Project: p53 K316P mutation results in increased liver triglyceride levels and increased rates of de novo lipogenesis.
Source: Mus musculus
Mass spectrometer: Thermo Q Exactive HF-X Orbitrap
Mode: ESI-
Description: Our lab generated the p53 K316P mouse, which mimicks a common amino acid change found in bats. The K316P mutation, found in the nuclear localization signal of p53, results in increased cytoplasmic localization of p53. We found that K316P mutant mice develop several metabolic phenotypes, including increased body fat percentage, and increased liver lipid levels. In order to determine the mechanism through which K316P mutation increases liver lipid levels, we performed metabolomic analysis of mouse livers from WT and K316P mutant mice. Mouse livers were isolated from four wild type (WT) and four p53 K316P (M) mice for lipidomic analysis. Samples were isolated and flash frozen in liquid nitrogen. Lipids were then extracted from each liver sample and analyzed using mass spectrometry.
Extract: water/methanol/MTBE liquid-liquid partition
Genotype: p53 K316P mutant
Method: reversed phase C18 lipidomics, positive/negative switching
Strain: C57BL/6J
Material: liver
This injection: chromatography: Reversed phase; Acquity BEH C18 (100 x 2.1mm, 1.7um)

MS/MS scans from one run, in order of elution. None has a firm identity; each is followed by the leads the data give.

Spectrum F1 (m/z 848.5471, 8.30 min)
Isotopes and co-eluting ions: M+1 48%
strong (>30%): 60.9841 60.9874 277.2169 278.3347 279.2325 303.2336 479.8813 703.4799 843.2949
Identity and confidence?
Probably PC 38:7, C46H78NO8P, as [M+HCOO]-.

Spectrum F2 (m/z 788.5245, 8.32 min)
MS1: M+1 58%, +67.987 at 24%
strong (>30%): 277.2169 279.2333 [C18H31O2-] 302.1893 [C15H29NO3P-] 303.2331 [C20H31O2-]
medium (5-30%): 60.9875 60.9904 74.9757 322.1967 430.3226 703.5672
What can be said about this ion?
Likely formula C45H76NO8P ([M-H]-, ion C45H75NO8P-). Confidence 0.74.
Structure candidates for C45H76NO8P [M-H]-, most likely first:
- CCC=CCC=CCC=CCCCCCCCC(=O)OCC(COP(=O)(O)OCCN(C)C)OC(=O)CCCC=CCC=CCC=CCC=CCCCCC 0.15
- CCC=CCC=CCC=CCC=CCCCCCCC(=O)OCC(COP(=O)(O)OCCN(C)C)OC(=O)CCCCCCCC=CCC=CCC=CCC 0.13
- other 0.72

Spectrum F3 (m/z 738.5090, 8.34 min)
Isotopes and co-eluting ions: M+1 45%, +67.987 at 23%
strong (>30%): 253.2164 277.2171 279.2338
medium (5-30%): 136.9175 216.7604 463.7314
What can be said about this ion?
Best ion formula, uncertain: C41H73NO8P-. A better scan would help confirm this.

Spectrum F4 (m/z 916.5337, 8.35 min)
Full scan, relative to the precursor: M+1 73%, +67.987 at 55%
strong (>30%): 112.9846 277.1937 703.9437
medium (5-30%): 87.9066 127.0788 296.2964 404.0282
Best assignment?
Best ion formula, uncertain: C48H80NNaO12P-. This ion alone may not settle the call.

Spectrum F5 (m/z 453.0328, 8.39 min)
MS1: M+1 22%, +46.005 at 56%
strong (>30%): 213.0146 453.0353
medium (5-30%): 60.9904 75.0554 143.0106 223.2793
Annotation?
Unassigned.

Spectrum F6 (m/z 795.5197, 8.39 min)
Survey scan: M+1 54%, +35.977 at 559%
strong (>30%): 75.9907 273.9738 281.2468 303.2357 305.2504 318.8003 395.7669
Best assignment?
Best ion formula, uncertain: C44H76O10P-.

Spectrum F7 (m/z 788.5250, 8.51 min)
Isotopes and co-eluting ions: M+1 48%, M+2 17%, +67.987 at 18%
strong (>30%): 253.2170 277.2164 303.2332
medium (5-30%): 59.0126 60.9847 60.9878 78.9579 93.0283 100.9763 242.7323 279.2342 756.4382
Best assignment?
Probably PE 40:7, C45H76NO8P, as [M-H]-.

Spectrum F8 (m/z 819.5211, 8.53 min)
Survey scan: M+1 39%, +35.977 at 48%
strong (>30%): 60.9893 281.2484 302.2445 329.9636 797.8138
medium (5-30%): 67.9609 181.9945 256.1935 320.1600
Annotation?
Ion formula C46H76O10P-; adduct and structure open. A better scan would help confirm this.

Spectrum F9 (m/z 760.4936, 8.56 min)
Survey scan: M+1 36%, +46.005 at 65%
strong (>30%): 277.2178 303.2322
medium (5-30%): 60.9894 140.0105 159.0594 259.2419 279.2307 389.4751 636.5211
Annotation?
Ion formula C43H71NO8P-; adduct and structure open. A better scan would help confirm this.

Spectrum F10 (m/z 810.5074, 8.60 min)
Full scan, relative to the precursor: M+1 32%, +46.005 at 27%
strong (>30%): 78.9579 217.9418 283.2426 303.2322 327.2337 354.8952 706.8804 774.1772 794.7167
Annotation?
Best ion formula, uncertain: C47H73NO8P-. Some main peaks are unassigned, so the spectrum may be mixed.

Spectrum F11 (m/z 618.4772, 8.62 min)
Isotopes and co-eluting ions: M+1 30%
strong (>30%): 60.9916 364.2534 [C18H38NO4S-] 618.4785 [C34H68NO6S- precursor]
medium (5-30%): 564.9503
Identity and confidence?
Likely formula C34H69NO6S ([M-H]-, ion C34H68NO6S-). A better scan would help confirm this. Confidence 0.73.
Structure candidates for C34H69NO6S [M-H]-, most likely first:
- Sulfobacin A, CC(C)CCCCCCCCCCCC(O)CC(=O)NC(CS(=O)(=O)O)C(O)CCCCCCCCCCCC(C)C 0.35
- other 0.65

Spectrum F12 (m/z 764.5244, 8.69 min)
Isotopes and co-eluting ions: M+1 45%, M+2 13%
strong (>30%): 277.2174 [C18H29O2-] 279.2330 [C18H31O2-]
medium (5-30%): 60.9906 78.9577
weak (<5%): 82.0140 168.0422 173.0598 224.0702 [C7H15NO5P-] 330.6850 446.8049 577.0977
Annotation?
Likely formula C43H76NO8P ([M-H]-, ion C43H75NO8P-). Confidence 0.94.
Structure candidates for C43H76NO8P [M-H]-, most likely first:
- CCC=CCC=CCC=CCCCCCCCC(=O)OCC(COP(=O)(O)OCCN(C)C)OC(=O)CCCCCCCC=CCC=CCCCCC 0.30
- other 0.70

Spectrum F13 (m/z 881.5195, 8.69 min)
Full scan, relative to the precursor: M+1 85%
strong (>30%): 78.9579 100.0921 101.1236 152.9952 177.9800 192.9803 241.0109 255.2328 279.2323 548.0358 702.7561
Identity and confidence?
Best ion formula, uncertain: C47H78O13P-. A better scan would help confirm this.

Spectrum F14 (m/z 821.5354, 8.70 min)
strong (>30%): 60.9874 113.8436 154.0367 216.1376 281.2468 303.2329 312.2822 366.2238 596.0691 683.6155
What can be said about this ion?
Best ion formula, uncertain: C46H78O10P-.

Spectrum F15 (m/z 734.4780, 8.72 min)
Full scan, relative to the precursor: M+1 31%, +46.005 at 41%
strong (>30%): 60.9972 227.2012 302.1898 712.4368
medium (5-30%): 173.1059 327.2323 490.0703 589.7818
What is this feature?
Probably PE 36:6, C41H70NO8P, as [M-H]-.

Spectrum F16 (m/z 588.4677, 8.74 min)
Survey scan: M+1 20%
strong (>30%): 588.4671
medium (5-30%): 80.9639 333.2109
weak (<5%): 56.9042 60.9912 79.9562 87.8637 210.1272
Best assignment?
Likely formula C33H67NO5S ([M-H]-, ion C33H66NO5S-).

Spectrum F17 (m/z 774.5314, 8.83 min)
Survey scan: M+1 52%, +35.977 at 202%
strong (>30%): 253.2182 [C16H29O2-]
medium (5-30%): 60.9911 156.0853 174.1654 215.2684 232.7313 287.2153 525.4844 758.2757
Which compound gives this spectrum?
Probably PC 32:2, C40H76NO8P, as [M+HCOO]-. Confidence 0.81.

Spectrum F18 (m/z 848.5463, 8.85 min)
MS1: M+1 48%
strong (>30%): 255.2331 [C16H31O2-] 281.2273
medium (5-30%): 102.1221 107.1046 224.0701 [C7H15NO5P-] 253.2183 [C16H29O2-] 325.2173 327.2342 [C22H31O2-] 552.0793
Identity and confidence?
Probably PC 38:7, C46H78NO8P, as [M+HCOO]-. A better scan would help confirm this. Confidence 0.71.

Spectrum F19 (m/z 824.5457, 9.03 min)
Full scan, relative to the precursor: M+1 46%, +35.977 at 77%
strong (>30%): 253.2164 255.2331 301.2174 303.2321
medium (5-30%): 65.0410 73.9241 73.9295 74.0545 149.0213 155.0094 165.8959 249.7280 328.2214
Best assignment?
Ion formula C45H79NO10P-; adduct and structure open. This ion alone may not settle the call.

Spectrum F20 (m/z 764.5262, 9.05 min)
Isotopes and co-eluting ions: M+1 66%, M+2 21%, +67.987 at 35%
strong (>30%): 255.2332 [C16H31O2-] 301.2173 [C20H29O2-]
medium (5-30%): 59.0128 60.9988 78.9581 83.0691 99.9242 138.9862 168.0429 [C4H11NO4P-] 224.0692 [C7H15NO5P-] 253.2185 [C16H29O2-] 257.2281 [C19H29-] 303.2326 499.0623 712.8516
What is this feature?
Tentatively CCC=CCC=CCC=CCC=CCC=CCCCC(=O)OCC(COP(=O)(O)OCCN(C)C)OC(=O)CCCCCCCCCCCCCCC or a related isomer (C43H76NO8P, [M-H]-). Confidence 0.52.
Structure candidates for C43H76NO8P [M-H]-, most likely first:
- CCC=CCC=CCC=CCC=CCC=CCCCC(=O)OC(COC(=O)CCCCCCCCCCCCCCC)COP(=O)(O)OCCN(C)C 0.18
- CCC=CCC=CCC=CCC=CCC=CCCCC(=O)OCC(COP(=O)(O)OCCN(C)C)OC(=O)CCCCCCCCCCCCCCC 0.18
- CCC=CCC=CCC=CCC=CCCCCC(=O)OCC(COP(=O)(O)OCCN(C)C)OC(=O)CCCCCCCC=CCCCCCCCC 0.03
- other 0.61

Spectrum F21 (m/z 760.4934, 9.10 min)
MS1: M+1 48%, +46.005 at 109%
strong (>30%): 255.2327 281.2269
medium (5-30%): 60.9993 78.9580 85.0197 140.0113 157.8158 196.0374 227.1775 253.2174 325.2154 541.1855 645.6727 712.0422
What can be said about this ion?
Ion formula C43H71NO8P-; adduct and structure open.

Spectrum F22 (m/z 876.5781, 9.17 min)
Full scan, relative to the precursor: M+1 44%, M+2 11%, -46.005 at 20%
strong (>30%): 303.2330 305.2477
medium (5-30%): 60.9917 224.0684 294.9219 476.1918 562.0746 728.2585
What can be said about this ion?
Best ion formula, uncertain: C49H83NO10P-. A better scan would help confirm this.

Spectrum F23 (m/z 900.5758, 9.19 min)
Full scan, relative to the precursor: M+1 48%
strong (>30%): 81.9988 168.0811 [C5H15NO3P-] 224.1510 [C9H22NO5-] 303.2337 [C20H31O2-] 543.9924
Annotation?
Probably PC 42:9, C50H82NO8P, as [M+HCOO]-. Confidence 0.82.

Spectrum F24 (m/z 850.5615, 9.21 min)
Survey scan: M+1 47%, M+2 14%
strong (>30%): 60.9938 [CHO3-] 279.2333 [C18H31O2-] 303.2325
medium (5-30%): 302.1838 375.3380 719.4907
What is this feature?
Ion formula C47H81NO10P-; adduct and structure open. Confidence 0.92.

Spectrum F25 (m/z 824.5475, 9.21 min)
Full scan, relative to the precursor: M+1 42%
strong (>30%): 255.2338 [C16H31O2-] 281.2481 282.2514 301.2171 [C20H29O2-]
medium (5-30%): 78.9580 93.1061 148.9035 253.2173 [C16H29O2-] 257.2285 [C19H29-] 303.2333 [C20H31O2-] 331.2649 [C22H35O2-] 332.2671 341.1707
Identity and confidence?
Likely formula C44H78NO8P ([M+HCOO]-, ion C45H79NO10P-). Confidence 0.74.
